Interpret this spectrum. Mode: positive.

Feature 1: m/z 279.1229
- [95.050,90] = C6H7O+
- [107.086,130] = C8H11+
- [119.086,145] = C9H11+
- [131.087,112] = C10H11+
- [133.102,117] = C10H13+
- [135.081,103] = C9H11O+
- [145.102,185] = C11H13+
- [149.024,458] = C8H5O3+
- [149.097,99] = C10H13O+
- [159.081,116] = C11H11O+
- [159.118,152] = C12H15+
- [171.117,136] = C13H15+
- [173.097,244] = C12H13O+
- [173.134,141] = C13H17+
- [177.092,122] = C11H13O2+
- [187.112,212] = C13H15O+ (C2H4O4 lost)
- [187.149,97]
- [191.107,162] = C12H15O2+ (C3H4O3 lost)
- [197.876,151]
- [201.092,114] = C13H13O2+ (C2H6O3 lost)
- [201.128,123] = C14H17O+ (CH2O4 lost)
- [205.124,167]
- [215.108,155]
- [215.144,112]
- [219.059,154]
- [219.102,202] = C13H15O3+ (C2H4O2 lost)
- [219.138,164]
- [233.082,114] = C13H13O4+ (C2H6O lost)
- [233.116,273]
- [233.154,104]
- [243.102,91] = C15H15O3+ (2 H2O lost)
- [243.139,137]
- [243.882,122]
- [255.881,999]
- [261.114,224]
- [261.150,204]
-> Ion C15H19O5+, likely [M+H]+ of C15H18O5; structure open. (p = 0.92). Retention time: 28 s.

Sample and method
Source given for the study: environmental samples
MS platform: Q Exactive
Study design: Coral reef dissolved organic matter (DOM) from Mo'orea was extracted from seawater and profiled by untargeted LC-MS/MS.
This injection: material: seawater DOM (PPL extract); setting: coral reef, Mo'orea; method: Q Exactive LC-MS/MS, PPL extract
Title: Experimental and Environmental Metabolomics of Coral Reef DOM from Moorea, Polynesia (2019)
